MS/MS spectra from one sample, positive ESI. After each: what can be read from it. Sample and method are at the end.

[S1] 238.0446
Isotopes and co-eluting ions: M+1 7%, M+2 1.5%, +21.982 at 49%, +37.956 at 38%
top, over 50%:
195.004 [C3H9NaO6P+]
high, 15 to 50%:
115.034; 120.969 [C2H2O4P+]
mid, 4 to 15%:
176.985; 176.998; 177.003
Interpretation: Tentatively glycerol-3-phosphoethanolamine, NCCOP(=O)(O)OCC(O)CO (C5H14NO6P, [M+Na]+). A better scan would help confirm this. Observed at 383 s.
Candidates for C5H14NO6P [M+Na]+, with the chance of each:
  glycerol-3-phosphoethanolamine, NCCOP(=O)(O)OCC(O)CO: 57%
  none of these: 43%

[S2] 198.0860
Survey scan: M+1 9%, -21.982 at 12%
top, over 50%:
81.033 [C5H5O+]
high, 15 to 50%:
44.050 [C2H6N+]; 69.033 [C4H5O+]; 85.025 [C2H6NaO2+]; 109.027; 153.064 [C5H10N2NaO2+]
mid, 4 to 15%:
53.033; 55.056; 138.050; 181.063
Interpretation: Ion formula probably C6H13N3NaO3+. Another ion of the same compound would help confirm this. Observed at 383 s.

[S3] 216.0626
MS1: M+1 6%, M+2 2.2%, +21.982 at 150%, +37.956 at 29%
top, over 50%:
44.050 [C2H6N+]
mid, 4 to 15%:
98.984 [H4O4P+]
low, up to 4%:
42.033; 62.059
Interpretation: [M+H]+ of C5H14NO6P, probably glycerol-3-phosphoethanolamine, NCCOP(=O)(O)OCC(O)CO. Observed at 383 s.
Candidates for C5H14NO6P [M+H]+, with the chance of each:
  glycerol-3-phosphoethanolamine, NCCOP(=O)(O)OCC(O)CO: 77%
  none of these: 23%

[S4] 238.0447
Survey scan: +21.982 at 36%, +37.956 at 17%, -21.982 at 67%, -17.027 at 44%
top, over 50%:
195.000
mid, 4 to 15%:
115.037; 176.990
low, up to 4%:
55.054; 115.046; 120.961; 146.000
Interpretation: Composition C5H14NNaO6P+; not identified further. Another ion of the same compound would help confirm this. Some main peaks are unassigned, so the spectrum may be mixed. Observed at 383 s.

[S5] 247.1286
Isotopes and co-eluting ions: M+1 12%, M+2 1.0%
top, over 50%:
72.080 [C4H10N+]; 84.042
mid, 4 to 15%:
55.055 [C4H7+]; 86.093; 102.054 [C4H8NO2+]; 118.085 [C5H12NO2+]; 130.051 [C5H8NO3+]; 156.100 [C8H14NO2+]; 184.091; 230.100 [C10H16NO5+]
low, up to 4%:
56.052; 87.058; 124.086; 138.098
Interpretation: Ion C10H19N2O5+, likely [M+H]+ of C10H18N2O5; structure open. A better scan would help confirm this. Observed at 383 s.
Candidates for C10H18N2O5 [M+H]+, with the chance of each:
  gamma-glutamylvaline, CC(C)C(NC(=O)CCC(N)C(=O)O)C(=O)O: 26%
  H-glu-val-oh, CC(C)C(NC(=O)C(N)CCC(=O)O)C(=O)O: 10%
  none of these: 64%

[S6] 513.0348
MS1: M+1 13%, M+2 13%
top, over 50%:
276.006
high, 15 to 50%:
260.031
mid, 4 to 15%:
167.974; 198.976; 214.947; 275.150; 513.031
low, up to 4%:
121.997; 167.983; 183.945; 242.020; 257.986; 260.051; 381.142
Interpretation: Ranked ion formulas (unconfirmed): C12H20N4NaO13P2+, score 0.25. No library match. Observed at 384 s.

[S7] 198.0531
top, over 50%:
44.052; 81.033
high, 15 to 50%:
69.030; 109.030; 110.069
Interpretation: Composition C5H13NO5P+; not identified further. Another ion of the same compound would help confirm this. Some main peaks are unassigned, so the spectrum may be mixed. Observed at 385 s.

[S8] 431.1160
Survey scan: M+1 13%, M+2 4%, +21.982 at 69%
top, over 50%:
44.051; 216.061 [C5H15NO6P+]
high, 15 to 50%:
62.060 [C2H8NO+]; 198.049
mid, 4 to 15%:
98.983 [H4O4P+]; 173.025; 370.007
low, up to 4%:
70.068; 155.007; 313.952; 369.980
Interpretation: Ion formula probably C10H29N2O12P2+. Observed at 385 s.

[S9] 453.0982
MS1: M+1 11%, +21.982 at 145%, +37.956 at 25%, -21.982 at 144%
top, over 50%:
195.003; 238.048 [C7H13NO6P+]
high, 15 to 50%:
176.990
mid, 4 to 15%:
220.024; 244.123 [C8H24NO3P2+]; 391.963
low, up to 4%:
70.062; 129.102; 145.999; 147.070; 215.997; 216.067; 227.083; 348.985
Interpretation: Ion formula probably C10H28N2NaO12P2+. Observed at 385 s.
Candidates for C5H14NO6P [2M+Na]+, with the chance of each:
  glycerol-3-phosphoethanolamine, NCCOP(=O)(O)OCC(O)CO: 30%
  none of these: 70%

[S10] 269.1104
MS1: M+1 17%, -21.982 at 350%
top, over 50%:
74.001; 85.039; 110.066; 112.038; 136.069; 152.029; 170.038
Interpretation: Composition C10H18N2NaO5+; not identified further. Another ion of the same compound would help confirm this. Some main peaks are unassigned, so the spectrum may be mixed. Observed at 386 s.

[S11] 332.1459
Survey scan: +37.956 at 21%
top, over 50%:
104.107 [C5H14NO+]
high, 15 to 50%:
184.078
mid, 4 to 15%:
45.033 [C2H5O+]; 60.082 [C3H10N+]; 86.095; 125.002; 166.062 [C5H13NO3P+]
low, up to 4%:
57.035; 75.042; 149.074; 332.148 [C11H27NO8P+ (precursor)]
Interpretation: Ion C11H27NO8P+, likely [M+H]+ of C11H26NO8P; structure open. Observed at 386 s.
Candidates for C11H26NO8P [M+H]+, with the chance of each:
  C[N+](C)(C)CCOP(=O)([O-])OCC(O)COCC(O)CO (in silico): 17%
  none of these: 83%

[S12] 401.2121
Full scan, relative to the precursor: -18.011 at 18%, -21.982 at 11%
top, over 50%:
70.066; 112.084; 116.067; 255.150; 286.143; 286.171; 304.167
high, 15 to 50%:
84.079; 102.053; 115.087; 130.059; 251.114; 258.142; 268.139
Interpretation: Low-mass fragments fit 115.087 C5H11N2O+, 84.079 C5H10N+, 70.066 C4H8N+. Possible markers: 84.079 (lysine or pipecolate immonium), 70.066 (proline immonium). No formula scored well. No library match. Observed at 386 s.

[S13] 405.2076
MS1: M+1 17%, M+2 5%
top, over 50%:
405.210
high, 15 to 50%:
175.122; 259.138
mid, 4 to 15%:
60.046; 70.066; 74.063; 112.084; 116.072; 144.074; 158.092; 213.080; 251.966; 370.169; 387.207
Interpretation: Neutral losses: H2O + NH3 to 370.169. Low-mass fragments fit 70.066 C4H8N+. Possible markers: 70.066 (proline immonium). No formula scored well. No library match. Observed at 386 s.

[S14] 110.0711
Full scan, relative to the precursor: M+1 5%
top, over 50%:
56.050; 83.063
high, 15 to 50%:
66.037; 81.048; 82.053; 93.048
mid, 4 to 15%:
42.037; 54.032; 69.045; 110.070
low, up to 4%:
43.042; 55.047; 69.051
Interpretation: Composition C5H8N3+; not identified further. A better scan would help confirm this. Observed at 386 s.

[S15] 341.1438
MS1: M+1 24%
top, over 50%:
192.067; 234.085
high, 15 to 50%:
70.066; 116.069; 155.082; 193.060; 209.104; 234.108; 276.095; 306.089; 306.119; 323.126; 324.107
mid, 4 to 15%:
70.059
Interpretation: Neutral losses: C5H8O4 to 209.104. Low-mass fragments fit 116.069 C5H10NO2+, 70.066 C4H8N+. Possible markers: 70.066 (proline immonium). No formula scored well. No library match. Observed at 386 s.

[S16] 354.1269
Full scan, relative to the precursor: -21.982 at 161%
top, over 50%:
104.106 [C5H14NO+]; 295.054 [C8H17NaO8P+]
mid, 4 to 15%:
86.092; 146.983 [C4H4O4P+]; 251.030 [C6H13NaO7P+]; 295.092
low, up to 4%:
115.036; 192.073; 266.072
Interpretation: Ion C11H26NNaO8P+, likely [M+Na]+ of C11H26NO8P; structure open. Another ion of the same compound would help confirm this. Observed at 386 s.

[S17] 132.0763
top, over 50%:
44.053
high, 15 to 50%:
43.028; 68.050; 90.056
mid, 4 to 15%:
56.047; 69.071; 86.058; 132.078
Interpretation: Composition C4H10N3O2+; not identified further. A better scan would help confirm this. Some main peaks are unassigned, so the spectrum may be mixed. Observed at 388 s.

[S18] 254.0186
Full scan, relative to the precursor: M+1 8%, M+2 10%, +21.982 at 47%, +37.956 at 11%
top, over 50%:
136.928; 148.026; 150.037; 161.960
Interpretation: Composition C5H14KNO6P+; not identified further. Another ion of the same compound would help confirm this. Some main peaks are unassigned, so the spectrum may be mixed. Observed at 388 s.

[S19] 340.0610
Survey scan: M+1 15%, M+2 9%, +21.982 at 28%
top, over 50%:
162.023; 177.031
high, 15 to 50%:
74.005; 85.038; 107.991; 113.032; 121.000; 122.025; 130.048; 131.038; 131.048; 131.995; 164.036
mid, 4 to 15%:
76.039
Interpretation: Low-mass fragments fit 76.039 C2H6NO2+. No formula scored well. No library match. Observed at 388 s.

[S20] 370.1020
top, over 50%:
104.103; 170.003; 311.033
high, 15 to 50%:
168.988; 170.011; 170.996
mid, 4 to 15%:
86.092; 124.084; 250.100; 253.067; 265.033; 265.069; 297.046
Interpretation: Ion formula probably C11H26KNO8P+. Another ion of the same compound would help confirm this. Some main peaks are unassigned, so the spectrum may be mixed. Observed at 388 s.

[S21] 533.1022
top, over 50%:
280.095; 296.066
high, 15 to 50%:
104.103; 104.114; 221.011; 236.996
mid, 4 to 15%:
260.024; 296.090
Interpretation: Ranked ion formulas (unconfirmed): C15H27N4O13P2+, score 0.13. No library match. Observed at 388 s.

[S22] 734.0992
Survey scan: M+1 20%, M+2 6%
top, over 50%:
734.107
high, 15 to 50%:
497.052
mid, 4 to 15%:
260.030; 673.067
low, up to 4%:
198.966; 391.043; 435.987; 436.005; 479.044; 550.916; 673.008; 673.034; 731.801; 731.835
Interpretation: Ranked ion formulas (unconfirmed): C27H29NO21P+, score 0.13. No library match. Observed at 388 s.

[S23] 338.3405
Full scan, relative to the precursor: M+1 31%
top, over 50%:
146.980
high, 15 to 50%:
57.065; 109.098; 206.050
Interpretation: Ion formula probably C22H44NO+. A better scan would help confirm this. Some main peaks are unassigned, so the spectrum may be mixed. Observed at 389 s.

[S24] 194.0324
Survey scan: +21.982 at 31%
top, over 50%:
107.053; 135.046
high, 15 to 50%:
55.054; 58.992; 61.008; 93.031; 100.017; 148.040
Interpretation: Ion formula probably C6H9KN3O2+. Another ion of the same compound would help confirm this. Some main peaks are unassigned, so the spectrum may be mixed. Observed at 389 s.

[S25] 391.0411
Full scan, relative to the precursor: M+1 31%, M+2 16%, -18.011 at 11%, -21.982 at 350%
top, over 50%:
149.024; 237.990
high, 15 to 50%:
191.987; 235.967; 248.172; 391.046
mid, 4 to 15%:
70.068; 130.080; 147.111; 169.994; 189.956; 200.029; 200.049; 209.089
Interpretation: Likely inorganic or metal-containing ion. A better scan would help confirm this. Observed at 390 s.

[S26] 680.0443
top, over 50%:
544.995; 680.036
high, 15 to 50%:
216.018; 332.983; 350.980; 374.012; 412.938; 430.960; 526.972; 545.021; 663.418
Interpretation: No formula scored well. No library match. The spectrum may be mixed. Observed at 391 s.

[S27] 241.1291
top, over 50%:
98.977; 110.073; 124.086 [C6H10N3+]
high, 15 to 50%:
84.078; 95.058
Interpretation: Ion formula probably C10H17N4O3+. The spectrum may be mixed. Observed at 392 s.
Candidates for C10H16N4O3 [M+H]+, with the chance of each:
  Homocarnosine, NCCCC(=O)NC(Cc1cnc[nH]1)C(=O)O: 34%
  none of these: 66%

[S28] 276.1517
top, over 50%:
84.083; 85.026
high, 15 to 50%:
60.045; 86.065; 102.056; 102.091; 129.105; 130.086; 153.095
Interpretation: Low-mass fragments fit 60.045 C2H6NO+. No formula scored well. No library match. Observed at 393 s.

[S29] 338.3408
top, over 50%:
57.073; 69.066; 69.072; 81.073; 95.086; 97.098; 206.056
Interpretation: Ion formula probably C22H44NO+. Some main peaks are unassigned, so the spectrum may be mixed. Observed at 393 s.

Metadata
Organism or sample type: Homo sapiens
MS platform: ABI Sciex 6600 TripleTOF
Sample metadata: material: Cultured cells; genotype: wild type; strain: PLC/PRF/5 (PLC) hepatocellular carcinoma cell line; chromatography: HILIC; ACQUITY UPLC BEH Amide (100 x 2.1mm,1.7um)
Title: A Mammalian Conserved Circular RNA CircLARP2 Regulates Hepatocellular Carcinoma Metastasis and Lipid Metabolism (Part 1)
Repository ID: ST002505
